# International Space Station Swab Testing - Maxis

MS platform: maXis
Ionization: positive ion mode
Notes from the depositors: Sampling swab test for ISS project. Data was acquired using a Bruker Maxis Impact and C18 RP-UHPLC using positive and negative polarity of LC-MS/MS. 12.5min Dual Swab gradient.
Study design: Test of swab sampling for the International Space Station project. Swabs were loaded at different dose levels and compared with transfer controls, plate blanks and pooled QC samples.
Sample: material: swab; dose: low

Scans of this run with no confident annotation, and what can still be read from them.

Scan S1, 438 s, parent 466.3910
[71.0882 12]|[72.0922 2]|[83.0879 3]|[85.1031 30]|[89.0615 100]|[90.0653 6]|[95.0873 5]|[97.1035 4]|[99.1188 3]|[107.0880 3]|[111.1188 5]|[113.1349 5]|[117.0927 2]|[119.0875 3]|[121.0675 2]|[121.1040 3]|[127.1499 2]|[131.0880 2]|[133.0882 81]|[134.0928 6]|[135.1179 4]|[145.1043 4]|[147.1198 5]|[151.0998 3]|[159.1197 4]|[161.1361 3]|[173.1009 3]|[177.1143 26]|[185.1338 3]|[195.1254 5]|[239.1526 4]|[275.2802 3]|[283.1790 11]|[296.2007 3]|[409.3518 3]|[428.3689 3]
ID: By mass alone: 111.1188 C8H15+, 89.0615 C4H9O2+, 85.1031 C6H13+. Commonly read as 89.0615 (polyethylene glycol unit), though other structures fit.

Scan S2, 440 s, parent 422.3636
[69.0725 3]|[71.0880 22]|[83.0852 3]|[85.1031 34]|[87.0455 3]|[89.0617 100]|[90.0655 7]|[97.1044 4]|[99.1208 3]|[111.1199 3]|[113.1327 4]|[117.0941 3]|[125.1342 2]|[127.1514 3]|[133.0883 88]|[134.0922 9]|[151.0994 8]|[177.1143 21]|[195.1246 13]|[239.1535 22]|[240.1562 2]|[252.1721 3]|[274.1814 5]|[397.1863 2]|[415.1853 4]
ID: By mass alone: 89.0617 C4H9O2+, 85.1031 C6H13+. Commonly read as 89.0617 (polyethylene glycol unit), though other structures fit.

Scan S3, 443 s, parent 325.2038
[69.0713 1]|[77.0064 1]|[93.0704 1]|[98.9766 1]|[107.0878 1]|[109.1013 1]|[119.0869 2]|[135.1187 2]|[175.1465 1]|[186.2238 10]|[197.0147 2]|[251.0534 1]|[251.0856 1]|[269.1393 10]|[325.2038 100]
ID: Neutral losses: C4H8 to 269.1393. By mass alone: 135.1187 C10H15+, 107.0878 C8H11+, 69.0713 C5H9+.

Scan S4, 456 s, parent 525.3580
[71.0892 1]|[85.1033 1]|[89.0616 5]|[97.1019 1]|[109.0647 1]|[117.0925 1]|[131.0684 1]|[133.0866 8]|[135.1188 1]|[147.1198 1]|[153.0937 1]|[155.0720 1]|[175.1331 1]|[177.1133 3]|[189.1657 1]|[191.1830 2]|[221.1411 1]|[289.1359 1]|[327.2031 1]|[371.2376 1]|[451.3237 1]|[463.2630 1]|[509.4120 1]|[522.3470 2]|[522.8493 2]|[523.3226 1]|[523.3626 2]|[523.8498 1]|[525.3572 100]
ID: By mass alone: 135.1188 C10H15+, 89.0616 C4H9O2+, 85.1033 C6H13+. Commonly read as 89.0616 (polyethylene glycol unit), though other structures fit.

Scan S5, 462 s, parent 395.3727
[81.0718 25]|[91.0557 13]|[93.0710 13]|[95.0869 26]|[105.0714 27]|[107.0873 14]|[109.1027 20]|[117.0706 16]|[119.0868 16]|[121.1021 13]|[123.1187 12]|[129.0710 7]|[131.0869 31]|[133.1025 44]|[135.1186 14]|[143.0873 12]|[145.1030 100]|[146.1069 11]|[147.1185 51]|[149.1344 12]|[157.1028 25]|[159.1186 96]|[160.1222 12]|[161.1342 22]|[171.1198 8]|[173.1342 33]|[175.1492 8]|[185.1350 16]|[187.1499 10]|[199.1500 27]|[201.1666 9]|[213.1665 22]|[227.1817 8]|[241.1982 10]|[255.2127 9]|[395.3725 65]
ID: By mass alone: 109.1027 C8H13+, 95.0869 C7H11+, 81.0718 C6H9+.

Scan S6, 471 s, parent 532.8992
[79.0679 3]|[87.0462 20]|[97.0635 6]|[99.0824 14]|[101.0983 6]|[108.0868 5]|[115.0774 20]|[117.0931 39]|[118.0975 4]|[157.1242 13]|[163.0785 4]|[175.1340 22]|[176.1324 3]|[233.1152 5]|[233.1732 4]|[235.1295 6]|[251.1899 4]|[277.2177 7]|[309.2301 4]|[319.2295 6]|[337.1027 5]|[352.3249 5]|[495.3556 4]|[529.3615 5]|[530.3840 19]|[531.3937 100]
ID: By mass alone: 117.0931 C6H13O2+, 115.0774 C6H11O2+, 87.0462 C4H7O2+.

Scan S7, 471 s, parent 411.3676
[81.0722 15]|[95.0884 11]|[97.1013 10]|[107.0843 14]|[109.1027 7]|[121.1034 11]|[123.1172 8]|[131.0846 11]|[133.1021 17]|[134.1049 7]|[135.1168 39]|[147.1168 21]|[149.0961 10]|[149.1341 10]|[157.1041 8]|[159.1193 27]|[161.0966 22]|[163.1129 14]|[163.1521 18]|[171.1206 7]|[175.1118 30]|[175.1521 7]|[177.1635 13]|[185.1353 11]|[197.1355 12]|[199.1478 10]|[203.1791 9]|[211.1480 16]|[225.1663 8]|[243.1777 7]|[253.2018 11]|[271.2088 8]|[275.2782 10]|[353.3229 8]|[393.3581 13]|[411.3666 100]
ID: Neutral losses: H2O to 393.3581. Ion formula C29H47O+; adduct and structure open. This scan alone may not settle the call.

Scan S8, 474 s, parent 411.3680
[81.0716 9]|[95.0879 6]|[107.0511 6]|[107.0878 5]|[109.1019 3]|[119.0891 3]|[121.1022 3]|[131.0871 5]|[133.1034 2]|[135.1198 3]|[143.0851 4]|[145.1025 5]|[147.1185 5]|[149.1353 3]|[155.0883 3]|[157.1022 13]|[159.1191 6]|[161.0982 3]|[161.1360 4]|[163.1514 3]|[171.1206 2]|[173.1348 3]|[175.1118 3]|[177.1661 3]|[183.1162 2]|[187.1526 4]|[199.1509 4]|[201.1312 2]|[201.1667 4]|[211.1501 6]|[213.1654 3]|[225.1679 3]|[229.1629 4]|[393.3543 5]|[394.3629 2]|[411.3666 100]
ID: By mass alone: 121.1022 C9H13+, 107.0878 C8H11+, 81.0716 C6H9+. Candidate ion formulas, none certain: C23H47N4O2+, score 0.14.

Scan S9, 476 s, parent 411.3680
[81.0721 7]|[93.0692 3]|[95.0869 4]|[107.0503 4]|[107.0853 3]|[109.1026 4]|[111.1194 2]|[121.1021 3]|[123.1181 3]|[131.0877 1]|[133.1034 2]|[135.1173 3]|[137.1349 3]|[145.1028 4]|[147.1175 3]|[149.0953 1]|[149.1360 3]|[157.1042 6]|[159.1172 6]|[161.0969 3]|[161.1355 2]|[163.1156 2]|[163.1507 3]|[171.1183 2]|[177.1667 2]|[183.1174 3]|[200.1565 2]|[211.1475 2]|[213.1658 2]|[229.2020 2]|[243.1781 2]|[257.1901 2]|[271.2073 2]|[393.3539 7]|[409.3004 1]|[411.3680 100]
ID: By mass alone: 123.1181 C9H15+, 109.1026 C8H13+, 95.0869 C7H11+.

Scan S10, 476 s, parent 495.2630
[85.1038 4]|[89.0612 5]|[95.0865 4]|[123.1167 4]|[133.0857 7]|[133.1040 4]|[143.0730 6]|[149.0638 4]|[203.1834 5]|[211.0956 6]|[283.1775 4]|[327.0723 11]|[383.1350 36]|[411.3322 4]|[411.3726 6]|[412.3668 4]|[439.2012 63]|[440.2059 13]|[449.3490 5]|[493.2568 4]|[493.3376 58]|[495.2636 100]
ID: Neutral losses: C4H8 to 439.2012. Tentatively tris(4-tert-butylphenyl) phosphate, CC(C)(C)c1ccc(OP(=O)(Oc2ccc(C(C)(C)C)cc2)Oc2ccc(C(C)(C)C)cc2)cc1 (C30H39O4P, [M+H]+).

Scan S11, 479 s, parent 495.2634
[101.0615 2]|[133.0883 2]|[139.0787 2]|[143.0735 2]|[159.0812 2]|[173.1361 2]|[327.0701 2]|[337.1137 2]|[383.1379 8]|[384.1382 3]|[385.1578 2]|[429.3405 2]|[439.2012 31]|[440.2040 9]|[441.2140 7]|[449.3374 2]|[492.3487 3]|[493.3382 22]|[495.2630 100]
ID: Neutral losses: C4H8 to 439.2012. Tentatively tris(4-tert-butylphenyl) phosphate, CC(C)(C)c1ccc(OP(=O)(Oc2ccc(C(C)(C)C)cc2)Oc2ccc(C(C)(C)C)cc2)cc1 (C30H39O4P, [M+H]+). This scan alone may not settle the call.
Chance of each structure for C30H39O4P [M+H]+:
  tris(4-tert-butylphenyl) phosphate, CC(C)(C)c1ccc(OP(=O)(Oc2ccc(C(C)(C)C)cc2)Oc2ccc(C(C)(C)C)cc2)cc1: 0.50
  Tris(tert-butylphenyl) phosphate, CC(C)(C)c1ccccc1OP(=O)(Oc1ccccc1C(C)(C)C)Oc1ccccc1C(C)(C)C: 0.03
  tris(3-tert-butylphenyl) phosphate, CC(C)(C)c1cccc(OP(=O)(Oc2cccc(C(C)(C)C)c2)Oc2cccc(C(C)(C)C)c2)c1: 0.03
  other: 0.44

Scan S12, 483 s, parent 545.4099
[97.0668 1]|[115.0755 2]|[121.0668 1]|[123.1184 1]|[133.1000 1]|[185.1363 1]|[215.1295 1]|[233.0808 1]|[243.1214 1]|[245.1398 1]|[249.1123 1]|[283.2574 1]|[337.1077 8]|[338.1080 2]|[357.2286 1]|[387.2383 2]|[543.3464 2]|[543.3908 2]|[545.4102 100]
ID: By mass alone: 123.1184 C9H15+, 97.0668 C6H9O+.

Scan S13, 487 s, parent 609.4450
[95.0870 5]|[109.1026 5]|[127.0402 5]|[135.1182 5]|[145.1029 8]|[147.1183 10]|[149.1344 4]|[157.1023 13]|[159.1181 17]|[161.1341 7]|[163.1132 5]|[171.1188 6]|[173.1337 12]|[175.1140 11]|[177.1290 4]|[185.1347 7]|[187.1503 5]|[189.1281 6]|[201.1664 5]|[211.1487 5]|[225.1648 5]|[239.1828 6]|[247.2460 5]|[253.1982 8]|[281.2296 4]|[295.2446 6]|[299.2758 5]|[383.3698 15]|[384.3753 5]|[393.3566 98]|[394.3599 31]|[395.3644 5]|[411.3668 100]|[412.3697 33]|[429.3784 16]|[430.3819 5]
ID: Neutral losses: C6H12O6 to 429.3784. By mass alone: 135.1182 C10H15+, 95.0870 C7H11+.

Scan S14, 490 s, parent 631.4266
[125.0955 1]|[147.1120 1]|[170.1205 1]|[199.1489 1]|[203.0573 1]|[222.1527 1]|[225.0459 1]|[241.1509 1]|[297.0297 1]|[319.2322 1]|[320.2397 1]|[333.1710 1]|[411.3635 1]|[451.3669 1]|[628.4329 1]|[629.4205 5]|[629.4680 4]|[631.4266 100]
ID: Neutral losses: C6H12O6 to 451.3669. Tentative composition C35H60NaO8+. This ion alone may not settle the call.

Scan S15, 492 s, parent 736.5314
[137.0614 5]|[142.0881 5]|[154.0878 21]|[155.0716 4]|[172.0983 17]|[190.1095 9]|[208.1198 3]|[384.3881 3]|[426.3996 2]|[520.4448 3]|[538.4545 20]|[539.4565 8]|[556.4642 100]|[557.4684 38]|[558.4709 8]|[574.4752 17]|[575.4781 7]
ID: Neutral losses: C6H10O5 to 574.4752, C6H12O6 to 556.4642. Candidate ion formulas, none certain: C42H75NO7P+, score 0.29; C49H70NO4+, score 0.12; C42H74NO9+, score 0.10.

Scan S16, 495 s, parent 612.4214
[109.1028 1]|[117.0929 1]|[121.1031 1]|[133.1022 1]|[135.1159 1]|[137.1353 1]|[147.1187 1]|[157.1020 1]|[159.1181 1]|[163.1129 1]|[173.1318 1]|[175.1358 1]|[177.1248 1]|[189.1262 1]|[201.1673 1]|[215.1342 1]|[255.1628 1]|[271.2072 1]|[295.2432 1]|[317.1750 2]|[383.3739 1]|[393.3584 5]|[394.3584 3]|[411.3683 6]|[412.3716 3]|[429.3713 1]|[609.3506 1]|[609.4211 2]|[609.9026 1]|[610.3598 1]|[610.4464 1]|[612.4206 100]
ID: By mass alone: 121.1031 C9H13+, 109.1028 C8H13+.
